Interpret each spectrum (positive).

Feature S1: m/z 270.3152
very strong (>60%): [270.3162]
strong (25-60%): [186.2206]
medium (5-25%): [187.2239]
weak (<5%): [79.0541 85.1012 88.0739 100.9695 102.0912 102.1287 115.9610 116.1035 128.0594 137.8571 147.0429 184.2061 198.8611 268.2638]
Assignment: Composition C18H40N+; not identified further. Class: Organonitrogen compounds. A better scan would help confirm this. Retention time: 7.0 min.
Assigned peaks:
85.1012 C6H13+ (loss of C12H27N)
184.2061 C12H26N+ (loss of C6H14)
186.2206 C12H28N+ (loss of C6H12)
270.3162 C18H40N+ (precursor)

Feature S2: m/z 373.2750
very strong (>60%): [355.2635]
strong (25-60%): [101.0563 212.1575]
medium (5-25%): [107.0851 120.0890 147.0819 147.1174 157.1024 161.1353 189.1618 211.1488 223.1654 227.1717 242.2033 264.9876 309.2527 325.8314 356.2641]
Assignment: Ion formula probably C24H37O3+. Much of the strong signal is not assigned to this ion. Retention time: 5.5 min.

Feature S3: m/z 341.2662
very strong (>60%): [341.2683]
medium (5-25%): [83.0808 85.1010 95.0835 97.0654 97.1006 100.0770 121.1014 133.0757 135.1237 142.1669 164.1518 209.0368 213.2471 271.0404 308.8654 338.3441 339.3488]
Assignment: By mass alone: 133.0757 C8H9N2+, 121.1014 C9H13+, 97.1006 C7H13+, 97.0654 C6H9O+, 85.1010 C6H13+. No confident formula. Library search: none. Retention time: 6.7 min.

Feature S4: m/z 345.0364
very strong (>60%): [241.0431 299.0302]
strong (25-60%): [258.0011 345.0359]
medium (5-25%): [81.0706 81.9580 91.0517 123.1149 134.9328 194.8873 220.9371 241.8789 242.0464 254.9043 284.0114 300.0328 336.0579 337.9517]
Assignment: Ion formula probably C16H13N2O3S2+. Retention time: 4.8 min.
Assigned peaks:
241.0431 C13H9N2OS+ (loss of C3H4O2S)
299.0302 C15H11N2OS2+ (loss of CH2O2)
345.0359 C16H13N2O3S2+ (precursor)
Possible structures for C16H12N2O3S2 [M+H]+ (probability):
21% O=C(O)C1CSC(C2=NC3=CC(C=c4cc(O)ccc4=C3)S2)=N1
79% not listed

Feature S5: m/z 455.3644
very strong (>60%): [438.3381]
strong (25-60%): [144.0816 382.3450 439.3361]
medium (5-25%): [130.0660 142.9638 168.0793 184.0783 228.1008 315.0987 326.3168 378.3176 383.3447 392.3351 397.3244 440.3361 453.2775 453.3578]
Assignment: Ion formula probably C29H47N2O2+. Retention time: 6.6 min.
Assigned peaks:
130.0660 C9H8N+
144.0816 C10H10N+
228.1008 C14H14NO2+
382.3450 C27H44N+ (loss of C2H3NO2)
438.3381 C29H44NO2+ (loss of NH3)

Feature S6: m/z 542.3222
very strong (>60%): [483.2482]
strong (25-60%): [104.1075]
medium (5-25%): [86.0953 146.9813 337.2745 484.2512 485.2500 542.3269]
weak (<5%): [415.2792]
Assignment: Likely formula C26H50NO7P ([M+Na]+, ion C26H50NNaO7P+). Retention time: 6.0 min.
Assigned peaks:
104.1075 C5H14NO+
146.9813 C2H5NaO4P+
337.2745 C21H37O3+
483.2482 C23H41NaO7P+ (loss of C3H9N)
542.3269 C26H50NNaO7P+ (precursor)

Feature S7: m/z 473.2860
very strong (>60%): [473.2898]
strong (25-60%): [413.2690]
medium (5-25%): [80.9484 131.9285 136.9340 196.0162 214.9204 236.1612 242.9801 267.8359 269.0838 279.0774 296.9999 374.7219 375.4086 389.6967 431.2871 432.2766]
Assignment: Ion formula probably C26H42NaO6+. A better scan would help confirm this. Much of the strong signal is not assigned to this ion. Retention time: 5.8 min.

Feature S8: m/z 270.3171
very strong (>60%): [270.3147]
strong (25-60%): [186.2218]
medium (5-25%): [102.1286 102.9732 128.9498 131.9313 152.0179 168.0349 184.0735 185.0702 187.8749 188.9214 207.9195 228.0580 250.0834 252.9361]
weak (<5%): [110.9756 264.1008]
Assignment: Composition C18H40N+; not identified further. A better scan would help confirm this. Retention time: 6.1 min.

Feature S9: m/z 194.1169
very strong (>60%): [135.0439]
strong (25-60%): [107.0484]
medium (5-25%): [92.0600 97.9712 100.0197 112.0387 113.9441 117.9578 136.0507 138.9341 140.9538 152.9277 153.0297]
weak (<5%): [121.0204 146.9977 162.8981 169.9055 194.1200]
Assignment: Composition C11H16NO2+; not identified further. A better scan would help confirm this. Retention time: 5.5 min.
Assigned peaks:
107.0484 C7H7O+ (loss of C4H9NO)
112.0387 C5H6NO2+ (loss of C6H10)
135.0439 C8H7O2+ (loss of C3H9N)
Possible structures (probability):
11% (4-carboxyphenyl)methyl-trimethylazanium, C[N+](C)(C)Cc1ccc(C(=O)O)cc1 as [M]+
3% 2-phenyl-2-(trimethylazaniumyl)acetate, C[N+](C)(C)C(C(=O)[O-])c1ccccc1 as [M+H]+
3% C[N+](C)(C)CC(=O)c1ccc(O)cc1 as [M]+ (in silico)
83% not listed

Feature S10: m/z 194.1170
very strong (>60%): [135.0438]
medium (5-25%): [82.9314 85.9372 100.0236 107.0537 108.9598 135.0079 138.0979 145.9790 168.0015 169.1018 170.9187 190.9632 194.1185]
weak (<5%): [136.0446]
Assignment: Composition C11H16NO2+; not identified further. A better scan would help confirm this. Retention time: 4.8 min.
Assigned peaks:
135.0438 C8H7O2+ (loss of C3H9N)
194.1185 C11H16NO2+ (precursor)

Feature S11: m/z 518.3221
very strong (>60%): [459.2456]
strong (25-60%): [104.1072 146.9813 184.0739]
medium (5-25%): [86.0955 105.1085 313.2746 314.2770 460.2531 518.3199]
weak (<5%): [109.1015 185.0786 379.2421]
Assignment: Composition C24H50NNaO7P+; not identified further. Class: Glycerophospholipids. A better scan would help confirm this. Retention time: 6.2 min.
Assigned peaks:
86.0955 C5H12N+
104.1072 C5H14NO+
109.1015 C8H13+
146.9813 C2H5NaO4P+
313.2746 C19H37O3+
518.3199 C24H50NNaO7P+ (precursor)

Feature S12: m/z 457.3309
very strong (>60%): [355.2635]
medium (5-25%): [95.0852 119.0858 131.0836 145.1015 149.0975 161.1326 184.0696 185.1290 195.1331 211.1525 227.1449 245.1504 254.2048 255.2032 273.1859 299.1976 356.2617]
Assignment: Ion formula probably C29H45O4+. Retention time: 6.5 min.
Assigned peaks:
95.0852 C7H11+
119.0858 C9H11+
145.1015 C11H13+
161.1326 C12H17+
273.1859 C18H25O2+ (loss of C11H20O2)
355.2635 C24H35O2+ (loss of C5H10O2)

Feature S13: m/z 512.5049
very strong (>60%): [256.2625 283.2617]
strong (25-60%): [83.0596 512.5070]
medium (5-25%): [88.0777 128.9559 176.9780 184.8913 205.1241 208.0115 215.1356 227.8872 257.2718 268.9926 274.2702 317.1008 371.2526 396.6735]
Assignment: Ion formula probably C32H66NO3+. Retention time: 6.7 min.
Assigned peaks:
256.2625 C16H34NO+
283.2617 C18H35O2+
512.5070 C32H66NO3+ (precursor)

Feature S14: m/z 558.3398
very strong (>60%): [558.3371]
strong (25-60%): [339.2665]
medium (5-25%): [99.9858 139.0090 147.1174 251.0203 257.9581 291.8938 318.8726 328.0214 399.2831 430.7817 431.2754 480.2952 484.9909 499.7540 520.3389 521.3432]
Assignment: Ion formula probably C30H49NNaO7+. Another ion of the same compound would help confirm this. Retention time: 5.4 min.

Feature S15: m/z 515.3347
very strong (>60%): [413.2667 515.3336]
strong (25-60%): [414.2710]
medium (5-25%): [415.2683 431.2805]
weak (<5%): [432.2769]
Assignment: Ion formula probably C29H48NaO6+. Retention time: 6.5 min.
Assigned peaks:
431.2805 C26H39O5+ (loss of C3H9NaO)
515.3336 C29H48NaO6+ (precursor)

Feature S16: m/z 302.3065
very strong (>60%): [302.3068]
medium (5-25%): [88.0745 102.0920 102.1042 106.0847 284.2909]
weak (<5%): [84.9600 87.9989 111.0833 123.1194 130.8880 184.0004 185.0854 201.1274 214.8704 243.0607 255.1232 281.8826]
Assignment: Ion formula probably C18H40NO2+. Retention time: 5.1 min.

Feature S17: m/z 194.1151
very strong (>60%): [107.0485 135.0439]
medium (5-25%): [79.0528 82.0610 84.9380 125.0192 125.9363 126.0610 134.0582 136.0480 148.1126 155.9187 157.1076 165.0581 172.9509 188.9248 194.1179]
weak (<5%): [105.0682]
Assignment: No confident formula. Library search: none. Retention time: 5.6 min.

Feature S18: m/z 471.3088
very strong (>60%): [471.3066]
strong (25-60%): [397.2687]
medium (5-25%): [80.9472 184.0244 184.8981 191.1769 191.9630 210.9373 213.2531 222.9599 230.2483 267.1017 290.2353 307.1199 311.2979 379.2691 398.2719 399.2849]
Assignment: Ion formula probably C27H44NaO5+. Retention time: 6.7 min.

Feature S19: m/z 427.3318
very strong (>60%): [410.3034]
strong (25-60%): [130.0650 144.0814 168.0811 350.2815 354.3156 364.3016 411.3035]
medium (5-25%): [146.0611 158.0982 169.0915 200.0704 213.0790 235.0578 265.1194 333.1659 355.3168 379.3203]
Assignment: Likely formula C27H42N2O2 ([M+H]+, ion C27H43N2O2+). Retention time: 6.4 min.
Assigned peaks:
130.0650 C9H8N+
144.0814 C10H10N+
168.0811 C12H10N+
200.0704 C12H10NO2+
213.0790 C13H11NO2+•
354.3156 C25H40N+ (loss of C2H3NO2)
364.3016 C26H38N+ (loss of CH5NO2)
410.3034 C27H40NO2+ (loss of NH3)
Possible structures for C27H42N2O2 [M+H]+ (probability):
21% CCCCCCCCCCCCCCCC1NC(C(=O)O)Cc2c1[nH]c1ccccc21 (in silico)
79% not listed

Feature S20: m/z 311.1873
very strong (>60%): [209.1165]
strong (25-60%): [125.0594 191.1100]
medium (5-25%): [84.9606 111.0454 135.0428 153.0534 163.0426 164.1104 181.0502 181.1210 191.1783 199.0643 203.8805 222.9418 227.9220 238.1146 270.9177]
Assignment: Ion formula probably C17H27O5+. A better scan would help confirm this. Retention time: 5.1 min.
Assigned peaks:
125.0594 C7H9O2+ (loss of C10H18O3)
181.0502 C9H9O4+ (loss of C8H18O)
209.1165 C12H17O3+ (loss of C5H10O2)
Possible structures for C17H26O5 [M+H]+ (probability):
12% COCCCOc1cc(CC(C(=O)O)C(C)C)ccc1OC
88% not listed

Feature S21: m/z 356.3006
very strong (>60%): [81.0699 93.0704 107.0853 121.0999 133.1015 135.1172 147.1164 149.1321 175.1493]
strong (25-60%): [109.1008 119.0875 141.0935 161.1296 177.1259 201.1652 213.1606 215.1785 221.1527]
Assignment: By mass alone: 149.1321 C11H17+, 147.1164 C11H15+, 135.1172 C10H15+, 133.1015 C10H13+, 109.1008 C8H13+, 107.0853 C8H11+, 93.0704 C7H9+, 81.0699 C6H9+. No confident formula. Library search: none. Retention time: 6.1 min.

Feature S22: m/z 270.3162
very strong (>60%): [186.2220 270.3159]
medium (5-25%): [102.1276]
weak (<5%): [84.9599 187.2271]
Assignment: Composition C18H40N+; not identified further. Class: Organonitrogen compounds. A better scan would help confirm this. Retention time: 5.2 min.
Assigned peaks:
102.1276 C6H16N+ (loss of C12H24)
186.2220 C12H28N+ (loss of C6H12)
270.3159 C18H40N+ (precursor)

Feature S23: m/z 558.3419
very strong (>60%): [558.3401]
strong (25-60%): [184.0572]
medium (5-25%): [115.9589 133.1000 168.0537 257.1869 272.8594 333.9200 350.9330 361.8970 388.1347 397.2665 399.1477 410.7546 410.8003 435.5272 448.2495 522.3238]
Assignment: Ion formula probably C30H49NNaO7+. Another ion of the same compound would help confirm this. Retention time: 5.4 min.

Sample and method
Source: Catabacter hongkongensis
MS platform: maXis
Preparation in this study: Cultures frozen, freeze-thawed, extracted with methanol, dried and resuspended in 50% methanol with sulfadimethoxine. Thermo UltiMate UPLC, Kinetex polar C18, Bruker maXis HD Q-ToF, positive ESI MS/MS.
Strain: Catabacter hongkongensis AB8_9
Medium: fecal culture medium with bile salts
Material: bacterial culture
Method: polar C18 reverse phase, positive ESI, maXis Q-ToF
Extract: methanol
Time: 72 h anaerobic incubation
Data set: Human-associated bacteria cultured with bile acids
